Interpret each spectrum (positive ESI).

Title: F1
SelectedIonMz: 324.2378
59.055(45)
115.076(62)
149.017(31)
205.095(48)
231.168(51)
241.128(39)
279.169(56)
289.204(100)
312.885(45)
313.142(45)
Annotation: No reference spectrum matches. No confident formula. By mass alone: 115.076 C6H11O2+. Observed at 326 s.

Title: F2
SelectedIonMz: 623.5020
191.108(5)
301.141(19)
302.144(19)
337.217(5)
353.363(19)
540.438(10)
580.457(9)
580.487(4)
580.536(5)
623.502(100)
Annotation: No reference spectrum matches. No confident formula. Observed at 309 s.

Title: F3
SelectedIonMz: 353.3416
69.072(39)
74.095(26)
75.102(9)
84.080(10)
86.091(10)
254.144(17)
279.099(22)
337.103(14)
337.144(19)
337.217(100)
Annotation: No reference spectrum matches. No confident formula. By mass alone: 84.080 C5H10N+, 74.095 C4H12N+. Observed at 309 s.

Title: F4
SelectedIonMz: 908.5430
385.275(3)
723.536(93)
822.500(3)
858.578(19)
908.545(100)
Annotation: Ion formula probably C52H79NO10P+. (p = 0.88). Observed at 316 s.

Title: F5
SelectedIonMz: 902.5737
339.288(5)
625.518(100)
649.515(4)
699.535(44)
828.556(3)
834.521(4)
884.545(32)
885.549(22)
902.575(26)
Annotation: Ion formula probably C47H85NO13P+. Likely class: Glycerophospholipids. (p = 0.82). Observed at 321 s.
Fragment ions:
  902.575 precursor
  885.549 C47H82O13P+ (loss of NH3)
  884.545 C47H81O13P+•
  339.288 C21H39O3+

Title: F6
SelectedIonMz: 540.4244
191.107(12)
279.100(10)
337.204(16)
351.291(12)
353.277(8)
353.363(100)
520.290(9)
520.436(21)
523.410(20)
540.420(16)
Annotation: Ion formula probably C31H58NO6+. This scan alone may not settle the call. (p = 0.72). Observed at 309 s.
Fragment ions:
  540.420 precursor
  351.291 C22H39O3+
  191.107 C12H15O2+

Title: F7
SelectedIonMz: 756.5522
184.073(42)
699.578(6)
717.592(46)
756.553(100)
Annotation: Ion formula probably C42H79NO8P+. Observed at 340 s.

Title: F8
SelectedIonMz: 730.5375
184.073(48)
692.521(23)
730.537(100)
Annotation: Ion C40H77NO8P+, likely [M+H]+ of C40H76NO8P; structure open. (p = 0.89). Observed at 329 s.
Fragment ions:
  730.537 precursor
  692.521 C37H75NO8P+ (loss of C3H2)
  184.073 C5H15NO4P+

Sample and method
Sample: run type: pooled QC
Project: Metabolomics Workbench ST000682 - GNPS - Retinal tissue knockout to study efflux of cholesterol (AGCA1/G1 double KO - TY and LysM cre) - part II
